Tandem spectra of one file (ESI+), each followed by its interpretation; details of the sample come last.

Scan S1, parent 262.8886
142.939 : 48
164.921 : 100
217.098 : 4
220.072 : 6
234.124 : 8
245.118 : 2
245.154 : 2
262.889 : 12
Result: Likely inorganic or metal-containing ion. (p = 0.80). Eluted at 135 s.

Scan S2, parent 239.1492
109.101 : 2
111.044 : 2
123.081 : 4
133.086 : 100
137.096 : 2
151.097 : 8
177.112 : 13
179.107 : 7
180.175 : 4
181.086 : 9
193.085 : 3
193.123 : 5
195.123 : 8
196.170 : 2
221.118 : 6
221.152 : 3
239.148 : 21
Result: [M+H]+ of C10H22O6, probably pentaethylene glycol, OCCOCCOCCOCCOCCO. (p = 0.88). Eluted at 146 s.
Annotated peaks: 133.086 = C6H13O3+; 151.097 = C6H15O4+; 177.112 = C8H17O4+; 195.123 = C8H19O5+; 239.148 = precursor
Candidates for C10H22O6 [M+H]+, with the chance of each: 0.88 pentaethylene glycol, OCCOCCOCCOCCOCCO; 0.12 other

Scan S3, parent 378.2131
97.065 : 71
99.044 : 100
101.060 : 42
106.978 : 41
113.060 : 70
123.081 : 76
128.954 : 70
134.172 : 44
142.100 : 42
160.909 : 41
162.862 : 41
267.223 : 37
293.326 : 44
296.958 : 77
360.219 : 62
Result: Best ion formula, uncertain: C17H32NO8+. This spectrum alone may not be enough to confirm it. Eluted at 150 s.

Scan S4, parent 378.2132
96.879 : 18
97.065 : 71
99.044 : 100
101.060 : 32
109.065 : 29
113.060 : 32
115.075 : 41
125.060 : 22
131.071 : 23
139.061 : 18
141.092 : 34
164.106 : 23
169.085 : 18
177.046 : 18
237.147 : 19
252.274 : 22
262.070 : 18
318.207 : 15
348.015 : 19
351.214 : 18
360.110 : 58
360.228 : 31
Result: Best ion formula, uncertain: C17H32NO8+. This scan alone may not settle the call. (p = 0.75). Eluted at 141 s.
Annotated peaks: 97.065 = C6H9O+; 99.044 = C5H7O2+; 101.060 = C5H9O2+; 109.065 = C7H9O+; 113.060 = C6H9O2+; 115.075 = C6H11O2+; 125.060 = C7H9O2+; 131.071 = C6H11O3+; 139.061 = C4H11O5+; 141.092 = C8H13O2+; 164.106 = C10H14NO+; 169.085 = C9H13O3+; 237.147 = C14H21O3+

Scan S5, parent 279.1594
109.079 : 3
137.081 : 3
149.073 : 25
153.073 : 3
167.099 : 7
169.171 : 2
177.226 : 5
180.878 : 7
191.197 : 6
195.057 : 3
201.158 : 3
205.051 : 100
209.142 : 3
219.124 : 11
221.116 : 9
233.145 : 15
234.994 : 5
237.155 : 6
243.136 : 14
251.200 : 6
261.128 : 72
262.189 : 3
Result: Best ion formula, uncertain: C16H23O4+. This scan alone may not settle the call. Some main peaks are unassigned, so the spectrum may be mixed. Eluted at 134 s.

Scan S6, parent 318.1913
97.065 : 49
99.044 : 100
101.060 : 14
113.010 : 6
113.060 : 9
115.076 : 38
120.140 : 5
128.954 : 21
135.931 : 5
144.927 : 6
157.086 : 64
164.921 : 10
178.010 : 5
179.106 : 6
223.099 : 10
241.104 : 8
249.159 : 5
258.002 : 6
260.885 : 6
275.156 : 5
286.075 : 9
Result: Likely formula C15H24O6 ([M+NH4]+, ion C15H28NO6+). (p = 0.88). Eluted at 154 s.
Annotated peaks: 97.065 = C6H9O+; 99.044 = C5H7O2+; 101.060 = C5H9O2+; 113.010 = CH5O6+; 113.060 = C6H9O2+; 115.076 = C6H11O2+; 157.086 = C8H13O3+

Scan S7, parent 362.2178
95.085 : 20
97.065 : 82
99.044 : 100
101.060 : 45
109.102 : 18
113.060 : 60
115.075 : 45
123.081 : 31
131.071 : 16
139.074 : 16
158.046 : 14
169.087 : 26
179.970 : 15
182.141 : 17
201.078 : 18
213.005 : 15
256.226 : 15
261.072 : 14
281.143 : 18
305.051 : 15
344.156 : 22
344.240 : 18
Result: Best ion formula, uncertain: C17H32NO7+. (p = 0.57). Eluted at 147 s.
Annotated peaks: 95.085 = C7H11+; 97.065 = C6H9O+; 99.044 = C5H7O2+; 101.060 = C5H9O2+; 109.102 = C8H13+; 113.060 = C6H9O2+; 115.075 = C6H11O2+; 123.081 = C8H11O+; 131.071 = C6H11O3+; 139.074 = C8H11O2+; 158.046 = C6H8NO4+; 169.087 = C9H13O3+; 256.226 = C15H30NO2+
Candidates for C17H28O7 [M+NH4]+, with the chance of each: 0.20 [6-oxo-6-(2-prop-2-enoyloxyethoxy)hexyl] 6-hydroxyhexanoate, C=CC(=O)OCCOC(=O)CCCCCOC(=O)CCCCCO; 0.80 other

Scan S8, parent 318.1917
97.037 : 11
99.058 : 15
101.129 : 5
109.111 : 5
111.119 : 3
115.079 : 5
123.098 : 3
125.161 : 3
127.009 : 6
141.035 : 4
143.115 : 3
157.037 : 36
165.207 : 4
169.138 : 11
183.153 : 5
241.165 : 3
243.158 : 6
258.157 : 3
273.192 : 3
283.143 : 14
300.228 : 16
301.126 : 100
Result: Composition C15H28NO6+; not identified further. This scan alone may not settle the call. Some main peaks are unassigned, so the spectrum may be mixed. Eluted at 143 s.

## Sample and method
Instrument: LTQ Velos ETD
Method: lipidomics LC-MS/MS positive mode
Run type: blank
Data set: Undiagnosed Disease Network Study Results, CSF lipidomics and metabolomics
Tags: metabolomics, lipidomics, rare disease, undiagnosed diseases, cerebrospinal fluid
